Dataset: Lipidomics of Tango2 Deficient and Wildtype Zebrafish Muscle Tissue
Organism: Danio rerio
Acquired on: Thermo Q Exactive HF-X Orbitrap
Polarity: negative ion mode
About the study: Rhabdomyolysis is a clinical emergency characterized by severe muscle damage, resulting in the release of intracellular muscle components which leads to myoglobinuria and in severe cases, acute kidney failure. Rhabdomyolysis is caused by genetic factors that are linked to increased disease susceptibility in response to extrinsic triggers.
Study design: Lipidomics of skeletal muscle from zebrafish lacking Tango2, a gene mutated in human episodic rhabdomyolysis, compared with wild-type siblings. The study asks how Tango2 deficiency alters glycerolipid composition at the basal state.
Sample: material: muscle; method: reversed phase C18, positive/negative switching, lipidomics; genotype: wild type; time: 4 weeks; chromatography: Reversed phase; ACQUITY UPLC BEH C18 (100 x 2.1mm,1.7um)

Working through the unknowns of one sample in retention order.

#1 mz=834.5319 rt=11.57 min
strong (>30%): 283.265 [C18H35O2-] 152.995
medium (5-30%): 78.958 419.258 [C21H40O6P-] 281.249 [C18H33O2-] 282.253 255.234 [C16H31O2-] 301.705 284.270 60.945
ID: Lipid PS 40:6 (C46H78NO10P, [M-H]-); chains and positions are not fixed. This scan alone may not settle the call. Confidence 0.90.

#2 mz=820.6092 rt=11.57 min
strong (>30%): 269.249 [C17H33O2-] 283.265 [C18H35O2-]
medium (5-30%): 255.234 [C16H31O2-] 329.249 [C22H33O2-] 311.296 [C20H39O2-] 303.234 [C20H31O2-] 60.945 337.311 [C22H41O2-] 78.958 702.352
ID: Ion formula probably C44H87NO10P-. Confidence 0.79.

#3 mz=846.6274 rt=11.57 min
strong (>30%): 269.249 [C17H33O2-] 309.281 [C20H37O2-] 281.248
medium (5-30%): 297.280 60.941 78.958 702.293 283.264 337.316 675.342
ID: Ion formula probably C46H89NO10P-. Likely class: Glycerophospholipids. This scan alone may not settle the call. Confidence 0.88.

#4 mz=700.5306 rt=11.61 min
strong (>30%): 253.218 [C16H29O2-]
medium (5-30%): 281.249 [C18H33O2-] 78.958 255.234 [C16H31O2-]
weak (<5%): 60.946 464.313 60.943 283.265 140.011 267.269
ID: Ion C39H75NO7P-, likely [M-H]- of C39H76NO7P; structure open. Likely class: Glycerophospholipids. Confidence 0.96.

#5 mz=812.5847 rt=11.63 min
strong (>30%): 349.275 [C22H37O3-] 281.249 [C18H33O2-] 283.265 [C18H35O2-]
medium (5-30%): 78.958 140.011 [C6H4O4-•] 60.946 60.943 152.996 [C3H6O5P-] 702.151 255.233 [C16H31O2-]
ID: Ion formula probably C45H83NO9P-. Confidence 0.76. The spectrum may be mixed.

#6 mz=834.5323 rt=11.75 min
strong (>30%): 283.265 [C18H35O2-] 152.995 78.958
medium (5-30%): 419.259 [C21H40O6P-] 281.249 [C18H33O2-] 327.233 255.235 437.268 [C21H42O7P-] 60.942 282.251
ID: Lipid PS 40:6 (C46H78NO10P, [M-H]-); chains and positions are not fixed. This scan alone may not settle the call. Confidence 0.90.

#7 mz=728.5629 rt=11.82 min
strong (>30%): 281.249 [C18H33O2-]
medium (5-30%): 267.234 [C17H31O2-] 78.958
weak (<5%): 140.011 60.942 295.265 464.314 283.265 309.278 196.038
ID: Ion formula probably C41H79NO7P-. Likely class: Glycerophospholipids. Confidence 0.66.

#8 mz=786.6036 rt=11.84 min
strong (>30%): 281.249 [C18H33O2-] 283.265 [C18H35O2-] 295.265 [C19H35O2-] 78.958 59.013
medium (5-30%): 152.995 297.280 89.023 255.234 [C16H31O2-] 269.250 [C17H33O2-]
ID: Ion formula probably C44H85NO8P-. Likely class: Glycerophospholipids. Confidence 0.66. The spectrum may be mixed.

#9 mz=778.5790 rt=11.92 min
strong (>30%): 303.234 [C20H31O2-]
medium (5-30%): 331.266 [C22H35O2-] 78.958 255.233 492.347 [C25H51NO6P-] 301.704 60.945 140.011 259.243 [C19H31-] 59.013
ID: Ion C45H81NO7P-, likely [M-H]- of C45H82NO7P; structure open. Likely class: Glycerophospholipids. This scan alone may not settle the call. Confidence 0.92.

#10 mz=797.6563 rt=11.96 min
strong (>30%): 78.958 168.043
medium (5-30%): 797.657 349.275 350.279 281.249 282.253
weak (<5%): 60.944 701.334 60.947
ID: Ion formula probably C46H90N2O6P-. This scan alone may not settle the call.

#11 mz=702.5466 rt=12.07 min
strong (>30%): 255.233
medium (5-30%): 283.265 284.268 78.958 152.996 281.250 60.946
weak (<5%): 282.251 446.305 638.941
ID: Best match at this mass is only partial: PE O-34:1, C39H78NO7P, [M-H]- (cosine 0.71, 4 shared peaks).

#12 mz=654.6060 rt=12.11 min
strong (>30%): 654.605 [C40H80NO5- precursor] 295.302 [C20H39O-] 341.308 [C21H41O3-] 384.349 [C23H46NO3-]
medium (5-30%): 309.317 [C21H41O-] 269.249 [C17H33O2-] 60.946 396.348 267.234 [C17H31O2-] 281.250 [C18H33O2-]
ID: Ion C40H80NO5-, likely [M-H]- of C40H81NO5; structure open. Likely class: Sphingolipids. This scan alone may not settle the call. Confidence 0.91.

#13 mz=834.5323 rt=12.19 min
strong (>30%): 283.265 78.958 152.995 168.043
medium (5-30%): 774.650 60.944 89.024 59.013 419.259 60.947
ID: Ion C46H77NO10P-, likely [M-H]- of C46H78NO10P; structure open. The spectrum may be mixed.

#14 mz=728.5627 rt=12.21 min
strong (>30%): 281.249 [C18H33O2-]
medium (5-30%): 215.005 253.217 [C16H29O2-] 78.958 60.946
weak (<5%): 301.703 464.315 140.011 196.038 267.270
ID: Ion formula probably C41H79NO7P-. Confidence 0.66.

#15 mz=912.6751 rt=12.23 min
strong (>30%): 279.234 [C18H31O2-] 365.344 [C24H45O2-]
medium (5-30%): 281.249 [C18H33O2-] 78.958 702.463 305.248 [C18H34NaO2-] 702.349 168.043 89.023 463.358
ID: Tentatively the lipid HexCer 42:0;O4 (C48H95NO10, [M-H+HCOONa]-). Another ion of the same compound would help confirm this. Confidence 0.52.

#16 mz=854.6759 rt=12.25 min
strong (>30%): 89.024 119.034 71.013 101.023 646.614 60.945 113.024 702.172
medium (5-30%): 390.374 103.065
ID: Ion formula probably C49H92NO10-.

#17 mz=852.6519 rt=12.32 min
strong (>30%): 277.218 [C18H29O2-] 367.359 [C24H47O2-]
medium (5-30%): 78.958 168.043 279.234 [C18H31O2-] 305.249 [C20H33O2-] 60.947
weak (<5%): 702.246 224.068 365.344 [C24H45O2-]
ID: Likely the lipid PE 44:3 (C49H92NO8P, [M-H]-). Confidence 0.83.

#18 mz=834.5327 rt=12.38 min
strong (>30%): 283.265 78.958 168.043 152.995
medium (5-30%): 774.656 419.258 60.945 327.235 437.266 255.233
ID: Ion C46H77NO10P-, likely [M-H]- of C46H78NO10P; structure open. The spectrum may be mixed.

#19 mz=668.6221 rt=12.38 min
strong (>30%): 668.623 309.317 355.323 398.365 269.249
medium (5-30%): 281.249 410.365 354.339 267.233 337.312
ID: Tentative formulas, best first: C41H82NO5- (65% of fragment height). If right, neutral C39H79NO3, [M+CH3COO]-. If C41H82NO5-: peaks explained: 410.365 C25H48NO3-, 398.365 C24H48NO3-, 355.323 C22H43O3-, 354.339 C22H44NO2-, 337.312 C22H41O2-, 309.317 C21H41O-, 281.249 C18H33O2-, 267.233 C17H31O2-.

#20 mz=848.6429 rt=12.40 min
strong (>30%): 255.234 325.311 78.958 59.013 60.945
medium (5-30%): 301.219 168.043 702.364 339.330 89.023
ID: Ion formula probably C47H91ClNO9-. Another ion of the same compound would help confirm this.

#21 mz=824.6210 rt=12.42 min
strong (>30%): 349.275
medium (5-30%): 78.958 377.309 60.946
weak (<5%): 59.013 492.350 140.011 279.233 [C16H30F3-] 89.024 101.023
ID: Ion formula probably C45H85F3NO8-. Another ion of the same compound would help confirm this. Confidence 0.62.

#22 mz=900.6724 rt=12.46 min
strong (>30%): 279.233 [C18H31O2-] 353.343 [C23H45O2-]
medium (5-30%): 281.249 [C18H33O2-] 701.335 840.633 152.995 319.750 739.108
weak (<5%): 70.879
ID: Ion formula probably C50H95NO10P-. Confidence 0.71.

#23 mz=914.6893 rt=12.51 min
strong (>30%): 281.249 [C18H33O2-] 365.344 [C24H45O2-]
weak (<5%): 701.969 854.657 168.042 78.958
ID: Ion formula probably C51H97NO10P-. Another ion of the same compound would help confirm this. Confidence 0.52.

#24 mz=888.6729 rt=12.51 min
strong (>30%): 255.233 [C16H31O2-] 214.987 365.343 [C24H45O2-]
medium (5-30%): 214.961 [C3H4O9P-] 281.249 [C18H33O2-] 828.645 78.958
weak (<5%): 339.326 168.043 118.068
ID: Ion formula probably C49H95NO10P-. Confidence 0.79.

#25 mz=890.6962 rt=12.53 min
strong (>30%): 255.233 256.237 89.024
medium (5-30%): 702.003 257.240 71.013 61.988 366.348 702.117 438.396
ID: Ion formula probably C49H96NO12-.

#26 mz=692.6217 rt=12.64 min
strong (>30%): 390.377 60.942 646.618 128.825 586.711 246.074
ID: Ion formula probably C43H82NO5-. Much of the strong signal is not assigned to this ion.

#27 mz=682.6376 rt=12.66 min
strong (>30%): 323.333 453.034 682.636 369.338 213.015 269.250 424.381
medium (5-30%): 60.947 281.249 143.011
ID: Ion formula C42H84NO5-; adduct and structure open. This scan alone may not settle the call.

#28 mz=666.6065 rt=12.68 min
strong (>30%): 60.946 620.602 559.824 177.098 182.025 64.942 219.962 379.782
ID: Ion formula probably C41H80NO5-. This scan alone may not settle the call. Much of the strong signal is not assigned to this ion.

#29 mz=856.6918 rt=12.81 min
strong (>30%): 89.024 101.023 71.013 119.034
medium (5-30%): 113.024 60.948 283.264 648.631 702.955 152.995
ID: Ion formula probably C49H94NO10-.

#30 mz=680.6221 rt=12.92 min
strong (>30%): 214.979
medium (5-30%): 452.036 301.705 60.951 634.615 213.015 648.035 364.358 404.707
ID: Reads as inorganic or metal-containing ion. Confidence 0.80.

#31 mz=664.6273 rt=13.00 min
strong (>30%): 664.626 [C42H82NO4- precursor] 323.333 [C22H43O-]
medium (5-30%): 337.349 [C23H45O-] 60.947 301.703 394.371 [C25H48NO2-] 369.338 [C23H45O3-] 255.233 [C16H31O2-] 237.223 [C16H29O-] 382.372 [C24H48NO2-]
ID: Tentatively the lipid Cer 42:1;O3 (C42H83NO4, [M-H]-). This scan alone may not settle the call. Confidence 0.56.

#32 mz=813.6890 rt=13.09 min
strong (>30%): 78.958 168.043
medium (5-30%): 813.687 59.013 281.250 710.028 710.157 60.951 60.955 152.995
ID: Ion formula probably C47H94N2O6P-.

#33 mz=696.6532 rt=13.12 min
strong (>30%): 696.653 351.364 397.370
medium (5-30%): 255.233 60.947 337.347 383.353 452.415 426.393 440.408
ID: Ion formula C43H86NO5-; adduct and structure open. This scan alone may not settle the call.

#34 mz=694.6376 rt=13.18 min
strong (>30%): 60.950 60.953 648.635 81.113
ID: Ion formula probably C43H84NO5-. Much of the strong signal is not assigned to this ion.
